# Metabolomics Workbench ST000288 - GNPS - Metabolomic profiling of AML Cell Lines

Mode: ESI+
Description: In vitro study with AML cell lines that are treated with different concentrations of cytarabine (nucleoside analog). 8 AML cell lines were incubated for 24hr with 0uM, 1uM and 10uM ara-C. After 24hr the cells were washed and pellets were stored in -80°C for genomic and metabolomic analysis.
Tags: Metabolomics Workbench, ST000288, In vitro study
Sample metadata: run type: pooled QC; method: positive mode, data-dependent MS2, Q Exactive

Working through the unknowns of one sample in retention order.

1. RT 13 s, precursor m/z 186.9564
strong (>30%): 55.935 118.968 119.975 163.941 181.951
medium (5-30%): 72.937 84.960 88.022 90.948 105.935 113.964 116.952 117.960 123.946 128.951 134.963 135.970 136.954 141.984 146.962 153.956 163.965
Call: Likely inorganic or metal-containing ion. Estimated probability 0.80.

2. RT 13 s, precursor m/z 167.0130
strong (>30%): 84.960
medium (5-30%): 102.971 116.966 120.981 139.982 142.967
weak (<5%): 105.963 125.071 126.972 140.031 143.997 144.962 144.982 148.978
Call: Likely inorganic or metal-containing ion. Estimated probability 0.80.

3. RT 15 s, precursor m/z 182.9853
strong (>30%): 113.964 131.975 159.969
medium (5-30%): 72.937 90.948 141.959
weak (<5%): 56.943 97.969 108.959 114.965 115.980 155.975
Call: Likely inorganic or metal-containing ion. Estimated probability 0.80.

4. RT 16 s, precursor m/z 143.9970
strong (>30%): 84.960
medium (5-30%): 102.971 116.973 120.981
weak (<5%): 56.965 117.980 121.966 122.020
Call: Likely inorganic or metal-containing ion. Estimated probability 0.80.

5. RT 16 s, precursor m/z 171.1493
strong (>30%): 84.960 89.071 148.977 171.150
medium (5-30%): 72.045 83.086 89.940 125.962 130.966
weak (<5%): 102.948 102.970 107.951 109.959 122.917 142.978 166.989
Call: Best ion formula, uncertain: C9H19N2O+. Some main peaks are unassigned, so the spectrum may be mixed.

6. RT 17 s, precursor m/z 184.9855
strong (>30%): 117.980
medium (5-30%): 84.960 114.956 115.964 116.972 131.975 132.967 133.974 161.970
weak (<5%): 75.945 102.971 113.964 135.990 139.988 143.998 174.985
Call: Likely inorganic or metal-containing ion. Estimated probability 0.80.

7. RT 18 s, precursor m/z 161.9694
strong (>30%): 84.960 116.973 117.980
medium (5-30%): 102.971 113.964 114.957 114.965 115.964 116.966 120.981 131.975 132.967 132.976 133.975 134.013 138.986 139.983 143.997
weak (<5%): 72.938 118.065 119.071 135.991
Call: Likely inorganic or metal-containing ion. Estimated probability 0.80.

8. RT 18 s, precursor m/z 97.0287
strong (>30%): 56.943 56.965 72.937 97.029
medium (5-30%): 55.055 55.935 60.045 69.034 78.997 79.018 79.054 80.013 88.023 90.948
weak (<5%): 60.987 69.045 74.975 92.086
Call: Likely inorganic or metal-containing ion. This scan alone may not settle the call. Estimated probability 0.78.

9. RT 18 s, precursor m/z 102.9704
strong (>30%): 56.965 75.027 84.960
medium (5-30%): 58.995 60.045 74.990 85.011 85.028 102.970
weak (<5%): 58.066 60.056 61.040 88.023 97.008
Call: Likely inorganic or metal-containing ion. Estimated probability 0.80.

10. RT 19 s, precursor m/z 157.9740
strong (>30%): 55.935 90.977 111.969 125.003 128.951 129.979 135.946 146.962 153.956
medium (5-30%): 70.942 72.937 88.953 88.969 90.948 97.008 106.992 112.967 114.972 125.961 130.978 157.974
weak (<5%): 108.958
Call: Likely inorganic or metal-containing ion. Estimated probability 0.80.

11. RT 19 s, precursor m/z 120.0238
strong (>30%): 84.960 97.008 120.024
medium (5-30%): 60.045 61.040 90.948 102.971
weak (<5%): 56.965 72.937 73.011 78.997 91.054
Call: Likely inorganic or metal-containing ion. Estimated probability 0.80.

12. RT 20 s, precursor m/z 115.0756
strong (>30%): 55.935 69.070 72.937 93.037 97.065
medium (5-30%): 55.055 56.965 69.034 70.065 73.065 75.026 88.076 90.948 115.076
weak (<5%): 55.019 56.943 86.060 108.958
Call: Mass differences fit H2O to 97.065, C2H2O to 73.065, CH2O2 to 69.070.

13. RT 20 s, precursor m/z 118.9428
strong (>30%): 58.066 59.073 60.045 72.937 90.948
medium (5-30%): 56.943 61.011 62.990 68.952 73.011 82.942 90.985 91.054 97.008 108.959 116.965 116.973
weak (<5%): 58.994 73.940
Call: Probably not a sample metabolite as such: iron adduct ion, FeCH3O3+. Estimated probability 0.97.

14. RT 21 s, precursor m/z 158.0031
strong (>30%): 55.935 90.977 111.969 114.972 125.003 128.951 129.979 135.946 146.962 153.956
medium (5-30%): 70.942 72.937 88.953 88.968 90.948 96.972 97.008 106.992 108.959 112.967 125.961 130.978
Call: Likely inorganic or metal-containing ion. Estimated probability 0.80.

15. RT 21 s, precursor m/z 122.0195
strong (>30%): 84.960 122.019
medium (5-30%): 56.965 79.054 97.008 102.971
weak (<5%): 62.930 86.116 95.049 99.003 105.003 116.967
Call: Unassigned.
